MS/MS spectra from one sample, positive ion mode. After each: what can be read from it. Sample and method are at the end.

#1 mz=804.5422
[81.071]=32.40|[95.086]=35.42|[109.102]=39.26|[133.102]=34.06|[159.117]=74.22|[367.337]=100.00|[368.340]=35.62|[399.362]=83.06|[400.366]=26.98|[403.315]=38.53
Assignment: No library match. No formula scored well. By mass alone: 133.102 C10H13+, 109.102 C8H13+, 95.086 C7H11+, 81.071 C6H9+. RT 16.3 min.

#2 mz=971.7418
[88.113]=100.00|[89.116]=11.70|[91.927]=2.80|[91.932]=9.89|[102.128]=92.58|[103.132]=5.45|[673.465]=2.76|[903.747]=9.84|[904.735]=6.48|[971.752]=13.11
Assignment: Ion formula probably C61H104KO6+. Another ion of the same compound would help confirm this. Much of the strong signal is not assigned to this ion. RT 16.3 min.

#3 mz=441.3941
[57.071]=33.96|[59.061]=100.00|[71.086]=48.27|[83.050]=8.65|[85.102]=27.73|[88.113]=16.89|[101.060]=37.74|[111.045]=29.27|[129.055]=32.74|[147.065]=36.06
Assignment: Ion C27H53O4+, likely [M+H]+ of C27H52O4; structure open. Class: Fatty Acyls. (p = 0.90). RT 16.4 min.
Annotated peaks: 57.071: C4H9+; 71.086: C5H11+; 83.050: C5H7O+; 85.102: C6H13+; 101.060: C5H9O2+; 111.045: C6H7O2+; 129.055: C6H9O3+; 147.065: C6H11O4+
Ranked candidates for C27H52O4 [M+H]+: CCCCCCCCCCCCCOC(=O)CCCCC(=O)OCCCCCCCC (in silico): 0.14; other: 0.86

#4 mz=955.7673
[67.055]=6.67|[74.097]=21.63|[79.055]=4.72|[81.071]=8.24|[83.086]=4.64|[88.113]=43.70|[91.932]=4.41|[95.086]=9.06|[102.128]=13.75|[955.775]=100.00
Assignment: Ion formula probably C61H104NaO6+. RT 16.4 min.

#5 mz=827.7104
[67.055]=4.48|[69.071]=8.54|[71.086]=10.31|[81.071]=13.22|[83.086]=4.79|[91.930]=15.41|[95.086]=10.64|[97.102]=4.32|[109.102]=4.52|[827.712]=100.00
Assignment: Composition C51H96NaO6+; not identified further. Class: Glycerolipids. A better scan would help confirm this. (p = 0.91). RT 16.4 min.
Annotated peaks: 67.055: C5H7+; 69.071: C5H9+; 71.086: C5H11+; 81.071: C6H9+; 83.086: C6H11+; 95.086: C7H11+; 97.102: C7H13+; 109.102: C8H13+; 827.712: C51H96NaO6+ (precursor)

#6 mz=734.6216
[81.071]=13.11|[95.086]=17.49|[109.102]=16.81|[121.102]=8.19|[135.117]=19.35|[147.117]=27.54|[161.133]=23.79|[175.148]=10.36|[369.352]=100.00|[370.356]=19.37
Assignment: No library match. No formula scored well. By mass alone: 147.117 C11H15+, 135.117 C10H15+, 121.102 C9H13+, 109.102 C8H13+, 95.086 C7H11+, 81.071 C6H9+. RT 16.4 min.

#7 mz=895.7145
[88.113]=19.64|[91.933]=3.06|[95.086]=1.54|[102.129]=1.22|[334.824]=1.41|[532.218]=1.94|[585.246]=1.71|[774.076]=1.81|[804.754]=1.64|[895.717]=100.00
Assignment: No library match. No formula scored well. By mass alone: 102.129 C6H16N+, 95.086 C7H11+, 88.113 C5H14N+. RT 16.4 min.

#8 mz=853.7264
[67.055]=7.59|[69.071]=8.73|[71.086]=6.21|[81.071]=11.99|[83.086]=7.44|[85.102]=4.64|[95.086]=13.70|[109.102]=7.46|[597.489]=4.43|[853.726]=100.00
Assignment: Ion C53H98NaO6+, likely [M+Na]+ of C53H98O6; structure open. Class: Glycerolipids. (p = 0.72). RT 16.4 min.
Annotated peaks: 67.055: C5H7+; 69.071: C5H9+; 71.086: C5H11+; 81.071: C6H9+; 83.086: C6H11+; 85.102: C6H13+; 95.086: C7H11+; 109.102: C8H13+; 597.489: C37H66NaO4+; 853.726: C53H98NaO6+ (precursor)

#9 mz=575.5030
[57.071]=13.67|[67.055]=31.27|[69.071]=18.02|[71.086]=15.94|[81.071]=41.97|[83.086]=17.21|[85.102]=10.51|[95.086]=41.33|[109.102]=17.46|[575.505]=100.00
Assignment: Ion formula probably C37H67O4+. The call may need more than this one scan. (p = 0.50). RT 16.4 min.
Annotated peaks: 57.071: C4H9+; 67.055: C5H7+; 69.071: C5H9+; 71.086: C5H11+; 81.071: C6H9+; 83.086: C6H11+; 85.102: C6H13+; 95.086: C7H11+; 109.102: C8H13+; 575.505: C37H67O4+ (precursor)

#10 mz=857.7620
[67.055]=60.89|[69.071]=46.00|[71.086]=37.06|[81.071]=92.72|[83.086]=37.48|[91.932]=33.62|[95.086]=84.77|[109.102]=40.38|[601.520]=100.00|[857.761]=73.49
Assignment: Ion C55H101O6+, likely [M+H]+ of C55H100O6; structure open. (p = 0.83). RT 16.4 min.
Annotated peaks: 67.055: C5H7+; 69.071: C5H9+; 71.086: C5H11+; 81.071: C6H9+; 83.086: C6H11+; 95.086: C7H11+; 109.102: C8H13+; 601.520: C39H69O4+; 857.761: C55H101O6+ (precursor)

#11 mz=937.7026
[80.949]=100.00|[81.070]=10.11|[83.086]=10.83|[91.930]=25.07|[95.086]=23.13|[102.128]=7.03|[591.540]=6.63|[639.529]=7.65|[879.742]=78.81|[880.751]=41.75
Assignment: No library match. No formula scored well. By mass alone: 102.128 C6H16N+, 95.086 C7H11+, 83.086 C6H11+, 81.070 C6H9+. RT 16.5 min.

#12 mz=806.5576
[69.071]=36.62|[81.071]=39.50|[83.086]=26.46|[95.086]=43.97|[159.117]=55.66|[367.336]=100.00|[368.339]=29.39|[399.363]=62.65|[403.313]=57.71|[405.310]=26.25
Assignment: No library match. No formula scored well. By mass alone: 95.086 C7H11+, 83.086 C6H11+, 81.071 C6H9+, 69.071 C5H9+. RT 16.5 min.

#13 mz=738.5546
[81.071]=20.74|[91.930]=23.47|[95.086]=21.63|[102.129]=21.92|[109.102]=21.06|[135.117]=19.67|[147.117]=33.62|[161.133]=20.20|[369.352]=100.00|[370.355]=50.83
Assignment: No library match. No formula scored well. By mass alone: 135.117 C10H15+, 109.102 C8H13+, 102.129 C6H16N+, 95.086 C7H11+, 81.071 C6H9+. RT 16.5 min.

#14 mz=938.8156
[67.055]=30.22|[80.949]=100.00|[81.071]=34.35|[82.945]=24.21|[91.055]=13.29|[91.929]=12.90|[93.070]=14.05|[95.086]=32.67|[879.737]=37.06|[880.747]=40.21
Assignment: Ion formula probably C60H108NO6+. (p = 0.58). RT 16.5 min.
Annotated peaks: 67.055: C5H7+; 81.071: C6H9+; 91.055: C7H7+; 93.070: C7H9+; 95.086: C7H11+; 880.747: C56H98NO6+ loss of C4H10

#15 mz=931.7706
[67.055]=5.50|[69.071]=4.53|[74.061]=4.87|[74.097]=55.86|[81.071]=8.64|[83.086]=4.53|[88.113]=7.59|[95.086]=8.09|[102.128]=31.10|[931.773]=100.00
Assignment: Ion formula probably C59H104NaO6+. RT 16.5 min.

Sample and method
Organism or sample type: Homo sapiens
Mass spectrometer: Q-Exactive
Preparation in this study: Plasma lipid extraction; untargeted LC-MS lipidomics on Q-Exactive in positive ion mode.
Material: plasma
Method: positive mode LC-MS, Q-Exactive
Clinical group: normal control
Title: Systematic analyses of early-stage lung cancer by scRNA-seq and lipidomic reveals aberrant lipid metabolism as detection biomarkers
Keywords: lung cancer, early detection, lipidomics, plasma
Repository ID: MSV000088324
